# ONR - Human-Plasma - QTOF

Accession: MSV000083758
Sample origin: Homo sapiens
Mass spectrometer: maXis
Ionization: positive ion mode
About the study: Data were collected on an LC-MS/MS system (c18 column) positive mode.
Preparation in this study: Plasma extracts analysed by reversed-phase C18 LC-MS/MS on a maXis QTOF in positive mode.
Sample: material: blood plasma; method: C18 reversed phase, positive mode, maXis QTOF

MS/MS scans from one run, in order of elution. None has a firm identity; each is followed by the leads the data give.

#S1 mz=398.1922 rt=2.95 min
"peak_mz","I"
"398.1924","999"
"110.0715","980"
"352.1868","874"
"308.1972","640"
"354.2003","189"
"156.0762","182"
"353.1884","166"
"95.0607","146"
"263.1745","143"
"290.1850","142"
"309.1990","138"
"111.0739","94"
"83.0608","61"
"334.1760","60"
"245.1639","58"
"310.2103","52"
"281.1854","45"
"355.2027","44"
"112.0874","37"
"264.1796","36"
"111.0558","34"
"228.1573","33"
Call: C18H28N3O7+; most likely C18H27N3O7 as [M+H]+. No structure assigned.
Ranked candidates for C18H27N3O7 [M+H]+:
- O=C(CCCCCCCCC(C(=O)O)C(=O)O)NC(Cc1cnc[nH]1)C(=O)O (in silico) (0.17)
- none of these (0.83)
Assigned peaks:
- 83.0608: C4H7N2+
- 95.0607: C5H7N2+
- 110.0715: C5H8N3+
- 156.0762: C6H10N3O2+
- 245.1639: C15H21N2O+
- 263.1745: C15H23N2O2+
- 281.1854: C15H25N2O3+
- 308.1972: C16H26N3O3+ (C2H2O4 lost)
- 334.1760: C17H24N3O4+ (CH2O2 + H2O lost)
- 352.1868: C17H26N3O5+ (CH2O2 lost)
- 398.1924: precursor

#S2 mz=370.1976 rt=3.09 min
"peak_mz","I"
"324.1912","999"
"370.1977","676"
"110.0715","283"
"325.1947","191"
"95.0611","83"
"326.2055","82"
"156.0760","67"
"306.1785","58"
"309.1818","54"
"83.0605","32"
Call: C17H28N3O6+; most likely C17H27N3O6 as [M+H]+. No structure assigned. Class: Carboxylic acids and derivatives.
Ranked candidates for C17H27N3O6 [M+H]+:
- O=C(O)CCCCCCCCC(O)C(=O)NC(Cc1cnc[nH]1)C(=O)O (in silico) (0.09)
- O=C(O)CCCCCCCC(O)CC(=O)NC(Cc1cnc[nH]1)C(=O)O (in silico) (0.05)
- none of these (0.86)
Assigned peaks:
- 95.0611: C5H7N2+
- 110.0715: C5H8N3+
- 156.0760: C6H10N3O2+
- 309.1818: C16H25N2O4+ (CH3NO2 lost)
- 324.1912: C16H26N3O4+ (CH2O2 lost)
- 370.1977: precursor

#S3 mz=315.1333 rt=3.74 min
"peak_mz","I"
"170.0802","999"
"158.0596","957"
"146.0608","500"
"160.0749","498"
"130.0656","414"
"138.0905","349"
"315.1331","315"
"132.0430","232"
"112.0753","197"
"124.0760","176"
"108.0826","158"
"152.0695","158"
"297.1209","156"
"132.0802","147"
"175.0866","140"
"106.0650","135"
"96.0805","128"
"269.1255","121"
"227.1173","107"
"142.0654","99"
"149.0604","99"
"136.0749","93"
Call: C17H19N2O4+; most likely C17H18N2O4 as [M+H]+. No structure assigned.
Assigned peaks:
- 96.0805: C6H10N+
- 106.0650: C7H8N+
- 112.0753: C6H10NO+
- 124.0760: C7H10NO+
- 130.0656: C9H8N+
- 132.0802: C9H10N+
- 136.0749: C8H10NO+
- 138.0905: C8H12NO+
- 142.0654: C10H8N+
- 146.0608: C9H8NO+
- 149.0604: C9H9O2+
- 158.0596: C10H8NO+
- 160.0749: C10H10NO+
- 170.0802: C8H12NO3+
- 175.0866: C10H11N2O+
- 227.1173: C14H15N2O+ (C3H4O3 lost)
- 315.1331: precursor

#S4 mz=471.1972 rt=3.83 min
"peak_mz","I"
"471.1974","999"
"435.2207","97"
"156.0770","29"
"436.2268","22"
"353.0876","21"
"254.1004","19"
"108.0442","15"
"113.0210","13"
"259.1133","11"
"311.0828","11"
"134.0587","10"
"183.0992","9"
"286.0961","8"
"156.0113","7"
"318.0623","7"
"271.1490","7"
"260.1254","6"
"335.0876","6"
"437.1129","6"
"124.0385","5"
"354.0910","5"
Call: Mass differences fit HCl to 435.2207. By mass alone: 156.0770 C6H10N3O2+, 108.0442 C6H6NO+. No confident formula. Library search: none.

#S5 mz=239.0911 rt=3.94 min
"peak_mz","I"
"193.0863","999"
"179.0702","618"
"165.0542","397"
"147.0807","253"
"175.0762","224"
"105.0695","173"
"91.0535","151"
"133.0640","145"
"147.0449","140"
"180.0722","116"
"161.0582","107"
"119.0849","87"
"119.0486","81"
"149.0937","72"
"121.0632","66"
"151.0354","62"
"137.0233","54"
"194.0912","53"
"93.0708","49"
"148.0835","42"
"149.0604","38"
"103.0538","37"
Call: C12H15O5+; most likely C12H14O5 as [M+H]+. No structure assigned.
Ranked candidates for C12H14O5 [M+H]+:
- 3-carboxy-4-methyl-5-propylene-2-furanpropanoic acid, CC=Cc1oc(CCC(=O)O)c(C(=O)O)c1C (0.34)
- 3,4-dimethyl-5-carboxyethyl-2-furanacrylic acid, Cc1c(C=CC(=O)O)oc(CCC(=O)O)c1C (0.05)
- none of these (0.61)
Assigned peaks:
- 91.0535: C7H7+
- 93.0708: C7H9+
- 105.0695: C8H9+
- 119.0486: C8H7O+
- 119.0849: C9H11+
- 133.0640: C9H9O+
- 137.0233: C7H5O3+
- 147.0449: C9H7O2+ (C3H8O3 lost)
- 147.0807: C10H11O+ (C2H4O4 lost)
- 165.0542: C9H9O3+ (C3H6O2 lost)
- 175.0762: C11H11O2+ (CH2O2 + H2O lost)
- 179.0702: C10H11O3+ (C2H4O2 lost)
- 193.0863: C11H13O3+ (CH2O2 lost)

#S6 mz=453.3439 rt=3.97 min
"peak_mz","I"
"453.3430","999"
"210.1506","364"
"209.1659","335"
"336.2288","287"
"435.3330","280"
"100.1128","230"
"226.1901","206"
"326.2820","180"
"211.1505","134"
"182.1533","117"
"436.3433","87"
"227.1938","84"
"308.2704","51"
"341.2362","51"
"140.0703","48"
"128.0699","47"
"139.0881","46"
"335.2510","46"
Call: The ion is C24H45N4O4+.

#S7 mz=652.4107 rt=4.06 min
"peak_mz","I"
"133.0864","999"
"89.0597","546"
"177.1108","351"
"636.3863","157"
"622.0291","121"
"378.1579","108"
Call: [M+NH4]+ of C28H58O15; best candidate, uncertain: HO-PEG14-OH, OCCOCCOCCOCCOCCOCCOCCOCCOCCOCCOCCOCCOCCOCCO. Class: Organooxygen compounds.
Ranked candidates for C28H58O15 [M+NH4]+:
- HO-PEG14-OH, OCCOCCOCCOCCOCCOCCOCCOCCOCCOCCOCCOCCOCCOCCO (0.59)
- none of these (0.41)
Assigned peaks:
- 89.0597: C4H9O2+
- 133.0864: C6H13O3+

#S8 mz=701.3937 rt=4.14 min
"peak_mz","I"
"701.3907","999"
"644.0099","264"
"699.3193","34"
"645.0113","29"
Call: Ion formula probably C30H62NaO16+. This ion alone may not settle the call.

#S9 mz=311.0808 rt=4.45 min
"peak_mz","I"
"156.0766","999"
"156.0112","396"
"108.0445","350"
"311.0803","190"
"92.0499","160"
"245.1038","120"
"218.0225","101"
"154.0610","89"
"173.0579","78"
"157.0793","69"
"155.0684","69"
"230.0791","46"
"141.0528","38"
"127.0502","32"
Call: [M+H]+ of C12H14N4O4S, probably Sulfadimethoxine, COc1cc(NS(=O)(=O)c2ccc(N)cc2)nc(OC)n1. Class: Benzene and substituted derivatives.
Ranked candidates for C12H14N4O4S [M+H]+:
- Sulfadimethoxine, COc1cc(NS(=O)(=O)c2ccc(N)cc2)nc(OC)n1 (0.79)
- sulphamoprine, COc1cc(OC)nc(NS(=O)(=O)c2ccc(N)cc2)n1 (0.09)
- Sulfadoxine, COc1ncnc(NS(=O)(=O)c2ccc(N)cc2)c1OC (0.05)
- none of these (0.07)
Assigned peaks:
- 92.0499: C6H6N+ (piece *c1ccc(N)cc1)
- 108.0445: C6H6NO+
- 154.0610: C6H8N3O2+ (piece *Nc1cc(OC)nc(OC)n1)
- 156.0112: C6H6NO2S+ (piece *S(=O)(=O)c1ccc(N)cc1)
- 156.0766: C6H10N3O2+ (piece *Nc1cc(OC)nc(OC)n1)
- 218.0225: C6H8N3O4S+ (piece *S(=O)(=O)Nc1cc(OC)nc(OC)n1)
- 245.1038: C12H13N4O2+ (H2O2S lost)
- 311.0803: precursor

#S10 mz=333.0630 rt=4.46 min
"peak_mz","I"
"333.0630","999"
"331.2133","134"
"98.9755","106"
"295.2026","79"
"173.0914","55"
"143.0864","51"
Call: The ion is C12H14N4NaO4S+. This ion alone may not settle the call.

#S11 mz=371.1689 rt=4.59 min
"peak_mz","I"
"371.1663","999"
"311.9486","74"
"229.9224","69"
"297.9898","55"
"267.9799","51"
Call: Ion formula probably C16H28NaO8+. This scan alone may not settle the call.

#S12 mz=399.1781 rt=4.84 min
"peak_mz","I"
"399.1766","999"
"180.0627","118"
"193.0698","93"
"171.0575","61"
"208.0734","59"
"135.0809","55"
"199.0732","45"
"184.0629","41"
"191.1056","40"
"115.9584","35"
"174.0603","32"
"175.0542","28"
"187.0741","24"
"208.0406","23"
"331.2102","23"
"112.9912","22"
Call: [M+Na]+ of C21H28O6, probably Bisphenol A bis(2,3-dihydroxypropyl) ether, CC(C)(c1ccc(OCC(O)CO)cc1)c1ccc(OCC(O)CO)cc1. This scan alone may not settle the call.
Ranked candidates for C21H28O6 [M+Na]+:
- Bisphenol A bis(2,3-dihydroxypropyl) ether, CC(C)(c1ccc(OCC(O)CO)cc1)c1ccc(OCC(O)CO)cc1 (0.74)
- none of these (0.26)
Assigned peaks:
- 135.0809: C9H11O+
- 191.1056: C12H15O2+
- 193.0698: C7H13O6+
- 199.0732: C11H12NaO2+
- 208.0734: C11H12O4+•
- 399.1766: precursor

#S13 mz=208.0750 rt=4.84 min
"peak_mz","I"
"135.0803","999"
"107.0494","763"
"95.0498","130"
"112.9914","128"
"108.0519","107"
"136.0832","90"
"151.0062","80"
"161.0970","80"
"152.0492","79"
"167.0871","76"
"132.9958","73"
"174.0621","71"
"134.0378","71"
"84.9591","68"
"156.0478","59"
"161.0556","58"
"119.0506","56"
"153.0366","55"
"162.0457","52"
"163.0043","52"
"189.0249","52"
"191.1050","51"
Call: By mass alone: 107.0494 C7H7O+. No confident formula. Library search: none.

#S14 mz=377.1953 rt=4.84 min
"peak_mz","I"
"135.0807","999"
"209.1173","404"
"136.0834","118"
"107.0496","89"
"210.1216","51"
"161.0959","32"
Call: [M+H]+ of C21H28O6, probably Bisphenol A bis(2,3-dihydroxypropyl) ether, CC(C)(c1ccc(OCC(O)CO)cc1)c1ccc(OCC(O)CO)cc1. Class: Benzene and substituted derivatives.
Ranked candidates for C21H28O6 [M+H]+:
- Bisphenol A bis(2,3-dihydroxypropyl) ether, CC(C)(c1ccc(OCC(O)CO)cc1)c1ccc(OCC(O)CO)cc1 (0.85)
- none of these (0.15)
Assigned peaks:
- 107.0496: C7H7O+
- 135.0807: C9H11O+
- 209.1173: C12H17O3+ (piece *C(C)(C)c1ccc(OCC(O)CO)cc1)

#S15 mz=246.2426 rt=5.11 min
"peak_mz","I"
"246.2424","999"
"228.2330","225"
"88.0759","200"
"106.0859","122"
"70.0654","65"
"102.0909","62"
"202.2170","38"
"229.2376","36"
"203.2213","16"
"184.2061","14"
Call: The ion is C14H32NO2+.
Assigned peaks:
- 184.2061: C12H26N+ (C2H6O2 lost)
- 202.2170: C12H28NO+ (C2H4O lost)
- 246.2424: precursor

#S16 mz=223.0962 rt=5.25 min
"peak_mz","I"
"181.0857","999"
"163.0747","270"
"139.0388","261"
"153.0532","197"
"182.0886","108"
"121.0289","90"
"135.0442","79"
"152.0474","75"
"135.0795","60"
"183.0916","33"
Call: The ion is C12H15O4+. Class: Fatty Acyls.
Ranked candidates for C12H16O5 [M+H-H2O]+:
- CMPF, CCCc1oc(CCC(=O)O)c(C(=O)O)c1C (0.30)
- none of these (0.70)
Assigned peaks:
- 121.0289: C7H5O2+
- 135.0442: C8H7O2+ (C4H8O2 lost)
- 135.0795: C9H11O+ (C3H4O3 lost)
- 139.0388: C7H7O3+ (C5H8O lost)
- 163.0747: C10H11O2+ (C2H4O2 lost)
- 181.0857: C10H13O3+ (C2H2O lost)

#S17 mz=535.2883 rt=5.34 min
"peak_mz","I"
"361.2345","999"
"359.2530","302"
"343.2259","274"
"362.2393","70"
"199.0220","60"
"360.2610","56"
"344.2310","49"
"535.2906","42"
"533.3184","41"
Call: C27H44NaO9+; most likely C27H44O9 as [M+Na]+. No structure assigned. Class: Steroids and steroid derivatives. This scan alone may not settle the call.
Ranked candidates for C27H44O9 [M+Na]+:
- Pregnanetriol 3a-O-b-glucuronide, CC(O)C1(O)CCC2C3CCC4CC(OC5OC(C(=O)O)C(O)C(O)C5O)CCC4(C)C3CCC21C (0.08)
- CC(O)C1CCC2C3CC(O)C4CC(OC5OC(C(=O)O)C(O)C(O)C5O)CCC4(C)C3CCC12C (0.04)
- none of these (0.88)
Assigned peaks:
- 199.0220: C6H8NaO6+
- 343.2259: C22H31O3+
- 361.2345: C20H34NaO4+
- 535.2906: precursor

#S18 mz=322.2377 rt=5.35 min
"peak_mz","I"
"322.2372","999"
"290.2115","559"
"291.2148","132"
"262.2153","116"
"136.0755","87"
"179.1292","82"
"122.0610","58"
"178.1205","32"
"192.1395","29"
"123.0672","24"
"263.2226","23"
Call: C19H32NO3+; most likely C19H31NO3 as [M+H]+. No structure assigned. This scan alone may not settle the call.
Assigned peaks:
- 136.0755: C8H10NO+
- 290.2115: C18H28NO2+ (CH4O lost)
- 322.2372: precursor

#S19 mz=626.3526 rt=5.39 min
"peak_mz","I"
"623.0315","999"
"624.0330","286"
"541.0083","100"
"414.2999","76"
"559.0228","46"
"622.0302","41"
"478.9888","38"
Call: The ion is C32H52NO11+. Some main peaks are unassigned, so the spectrum may be mixed.

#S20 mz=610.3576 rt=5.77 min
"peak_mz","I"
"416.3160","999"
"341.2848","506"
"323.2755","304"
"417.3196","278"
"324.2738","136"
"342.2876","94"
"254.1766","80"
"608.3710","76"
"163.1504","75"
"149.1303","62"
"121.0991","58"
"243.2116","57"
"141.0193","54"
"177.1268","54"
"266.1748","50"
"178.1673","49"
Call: Tentatively CC(CCC(=O)NCC(=O)O)C1CCC2C3CCC4CC(OC5OC(C(=O)O)C(O)C(O)C5O)CCC4(C)C3CCC12C or a related isomer (C32H51NO10, [M+H]+). Class: Steroids and steroid derivatives. This scan alone may not settle the call.
Ranked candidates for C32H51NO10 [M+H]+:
- CC(CCC(=O)NCC(=O)O)C1CCC2C3CCC4CC(OC5OC(C(=O)O)C(O)C(O)C5O)CCC4(C)C3CCC12C (0.27)
- CC(CCC(=O)NCC(=O)O)C1CCC2C3CCC4CC(OC(=O)C(O)C(O)C(O)C(O)C=O)CCC4(C)C3CCC12C (in silico) (0.03)
- none of these (0.70)
Assigned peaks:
- 177.1268: C12H17O+
- 266.1748: C15H24NO3+
- 341.2848: C24H37O+
- 416.3160: C26H42NO3+

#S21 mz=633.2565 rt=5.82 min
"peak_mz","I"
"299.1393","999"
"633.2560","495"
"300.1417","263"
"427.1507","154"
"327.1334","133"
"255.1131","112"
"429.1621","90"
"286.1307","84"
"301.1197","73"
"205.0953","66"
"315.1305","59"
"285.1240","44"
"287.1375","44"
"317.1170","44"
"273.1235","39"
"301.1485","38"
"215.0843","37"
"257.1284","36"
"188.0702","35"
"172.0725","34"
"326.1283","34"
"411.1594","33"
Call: Ion formula probably C33H37N4O9+.
Assigned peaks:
- 255.1131: C15H15N2O2+
- 285.1240: C16H17N2O3+
- 299.1393: C17H19N2O3+
- 315.1305: C12H19N4O6+
- 317.1170: C21H17O3+
- 327.1334: C18H19N2O4+
- 427.1507: C22H23N2O7+
- 429.1621: C17H25N4O9+
- 633.2560: precursor

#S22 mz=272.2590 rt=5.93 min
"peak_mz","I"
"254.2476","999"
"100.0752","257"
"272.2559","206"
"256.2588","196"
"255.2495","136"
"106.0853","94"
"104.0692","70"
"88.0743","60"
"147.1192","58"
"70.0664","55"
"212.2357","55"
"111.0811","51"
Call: Ion formula probably C16H34NO2+. This scan alone may not settle the call.
Ranked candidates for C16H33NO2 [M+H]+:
- 2-(Dodecyldimethylammonio)acetate, CCCCCCCCCCCC[N+](C)(C)CC(=O)[O-] (0.32)
- 4-dodecyl-4-oxidomorpholin-4-ium, CCCCCCCCCCCC[N+]1([O-])CCOCC1 (0.04)
- none of these (0.64)
Assigned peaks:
- 100.0752: C5H10NO+
- 106.0853: C4H12NO2+
- 111.0811: C7H11O+
- 254.2476: C16H32NO+ (H2O lost)
- 272.2559: precursor
